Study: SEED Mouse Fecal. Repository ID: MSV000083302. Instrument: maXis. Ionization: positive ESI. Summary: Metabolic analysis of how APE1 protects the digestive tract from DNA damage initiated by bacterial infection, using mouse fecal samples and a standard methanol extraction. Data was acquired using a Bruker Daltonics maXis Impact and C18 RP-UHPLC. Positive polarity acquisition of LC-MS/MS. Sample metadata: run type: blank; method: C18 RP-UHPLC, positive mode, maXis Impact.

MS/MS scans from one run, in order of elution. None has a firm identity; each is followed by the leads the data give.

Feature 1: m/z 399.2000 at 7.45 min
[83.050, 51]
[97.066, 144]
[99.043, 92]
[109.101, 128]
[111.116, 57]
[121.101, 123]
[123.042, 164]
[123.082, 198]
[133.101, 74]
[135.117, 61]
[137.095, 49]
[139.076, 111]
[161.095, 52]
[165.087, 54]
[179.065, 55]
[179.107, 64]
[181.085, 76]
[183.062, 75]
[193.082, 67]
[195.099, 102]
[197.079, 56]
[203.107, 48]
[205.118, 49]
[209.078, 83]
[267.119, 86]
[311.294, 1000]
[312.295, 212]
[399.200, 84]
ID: Fragments with one fitting formula: 111.116 C8H15+, 97.066 C6H9O+.

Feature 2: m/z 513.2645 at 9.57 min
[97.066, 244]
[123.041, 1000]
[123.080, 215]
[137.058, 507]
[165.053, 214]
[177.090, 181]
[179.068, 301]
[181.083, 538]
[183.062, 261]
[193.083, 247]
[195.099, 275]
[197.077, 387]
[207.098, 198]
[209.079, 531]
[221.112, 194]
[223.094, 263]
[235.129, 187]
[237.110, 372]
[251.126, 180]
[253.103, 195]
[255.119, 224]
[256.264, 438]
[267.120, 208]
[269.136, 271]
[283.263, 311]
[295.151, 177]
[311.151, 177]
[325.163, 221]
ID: Not annotated.

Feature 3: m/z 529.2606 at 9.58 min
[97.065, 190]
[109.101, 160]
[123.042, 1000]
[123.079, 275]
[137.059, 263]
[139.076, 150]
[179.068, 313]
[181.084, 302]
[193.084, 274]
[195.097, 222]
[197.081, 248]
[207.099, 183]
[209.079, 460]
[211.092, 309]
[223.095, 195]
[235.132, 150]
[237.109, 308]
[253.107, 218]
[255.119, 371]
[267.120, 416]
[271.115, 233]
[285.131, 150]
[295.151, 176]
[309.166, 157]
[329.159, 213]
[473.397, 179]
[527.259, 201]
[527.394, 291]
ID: Ranked ion formulas (unconfirmed): C24H42NaO11+ 0.09.

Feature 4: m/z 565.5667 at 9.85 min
[111.081, 40] C7H11O+
[123.041, 137]
[123.080, 46]
[137.057, 69]
[181.084, 65]
[193.083, 51]
[195.099, 54]
[197.080, 73]
[209.078, 90]
[211.096, 50]
[221.113, 62]
[237.110, 76]
[255.119, 47]
[267.123, 43]
[279.157, 44]
[281.295, 193] C18H37N2+
[282.279, 1000] C18H36NO+
[283.282, 164]
[299.305, 271] C18H39N2O+
[300.313, 66]
[309.327, 187] C20H41N2+
[310.311, 949] C20H40NO+
[311.313, 251]
[323.148, 41]
[327.337, 213] C20H43N2O+
[328.340, 58]
[563.370, 40]
[565.567, 89] C36H73N2O2+ precursor
ID: [M+H]+ of C36H72N2O2; probably N-[2-(hexadecanoylamino)ethyl]octadecanamide, CCCCCCCCCCCCCCCCCC(=O)NCCNC(=O)CCCCCCCCCCCCCCC or a near isomer. Class: Fatty Acyls.
Ranked candidates for C36H72N2O2 [M+H]+: N-[2-(hexadecanoylamino)ethyl]octadecanamide, CCCCCCCCCCCCCCCCCC(=O)NCCNC(=O)CCCCCCCCCCCCCCC (0.75); other (0.25)

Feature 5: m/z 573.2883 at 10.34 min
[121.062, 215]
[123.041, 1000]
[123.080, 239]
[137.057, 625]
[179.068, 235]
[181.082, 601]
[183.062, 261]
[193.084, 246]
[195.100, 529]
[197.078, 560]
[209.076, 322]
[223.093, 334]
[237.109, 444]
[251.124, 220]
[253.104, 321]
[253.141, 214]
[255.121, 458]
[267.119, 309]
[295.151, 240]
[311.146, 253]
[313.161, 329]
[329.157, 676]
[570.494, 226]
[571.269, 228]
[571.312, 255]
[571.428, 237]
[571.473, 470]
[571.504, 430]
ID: Ranked ion formulas (unconfirmed): C26H46NaO12+ 0.09.

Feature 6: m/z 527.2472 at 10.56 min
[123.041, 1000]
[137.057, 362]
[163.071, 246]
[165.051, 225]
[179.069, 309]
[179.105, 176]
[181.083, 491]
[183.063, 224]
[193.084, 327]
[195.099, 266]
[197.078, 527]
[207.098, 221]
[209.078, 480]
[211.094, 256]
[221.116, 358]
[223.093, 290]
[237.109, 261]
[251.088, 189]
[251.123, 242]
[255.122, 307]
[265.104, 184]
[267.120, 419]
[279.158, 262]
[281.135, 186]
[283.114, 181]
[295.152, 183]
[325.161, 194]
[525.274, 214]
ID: Ranked ion formulas (unconfirmed): C24H40NaO11+ 0.12.

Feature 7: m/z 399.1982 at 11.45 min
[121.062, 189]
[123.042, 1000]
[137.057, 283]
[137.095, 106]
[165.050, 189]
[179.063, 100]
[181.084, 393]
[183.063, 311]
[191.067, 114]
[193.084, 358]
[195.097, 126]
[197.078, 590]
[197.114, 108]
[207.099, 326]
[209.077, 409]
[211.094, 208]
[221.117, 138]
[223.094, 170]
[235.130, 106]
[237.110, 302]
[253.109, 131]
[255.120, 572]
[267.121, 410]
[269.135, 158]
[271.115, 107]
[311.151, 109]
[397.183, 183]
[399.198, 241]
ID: Ranked ion formulas (unconfirmed): C18H32NaO8+ 0.09.

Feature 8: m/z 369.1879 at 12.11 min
[121.061, 171]
[123.041, 1000]
[137.056, 126]
[163.072, 124]
[165.052, 127]
[165.088, 99] C8H14NaO2+
[179.068, 203]
[179.105, 295]
[181.082, 512]
[183.062, 419]
[193.084, 112]
[195.099, 207]
[197.075, 118]
[209.078, 580]
[221.113, 142]
[223.092, 186]
[235.130, 187]
[237.109, 642]
[239.088, 98]
[255.118, 331]
[279.156, 138]
[293.138, 115]
[295.152, 174]
[311.184, 114]
[337.124, 115]
[367.171, 141]
[367.204, 277]
[369.188, 329] C17H30NaO7+ precursor
ID: C17H30NaO7+; most likely C17H30O7 as [M+Na]+. No structure assigned.

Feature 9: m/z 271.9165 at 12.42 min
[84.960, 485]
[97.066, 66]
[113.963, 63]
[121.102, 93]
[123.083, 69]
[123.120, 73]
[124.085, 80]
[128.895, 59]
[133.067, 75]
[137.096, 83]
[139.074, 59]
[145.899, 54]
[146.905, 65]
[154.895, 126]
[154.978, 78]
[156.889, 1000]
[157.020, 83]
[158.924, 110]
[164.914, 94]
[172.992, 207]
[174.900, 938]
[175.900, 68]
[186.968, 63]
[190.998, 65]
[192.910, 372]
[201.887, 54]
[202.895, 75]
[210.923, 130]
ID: Reads as inorganic or metal-containing ion.
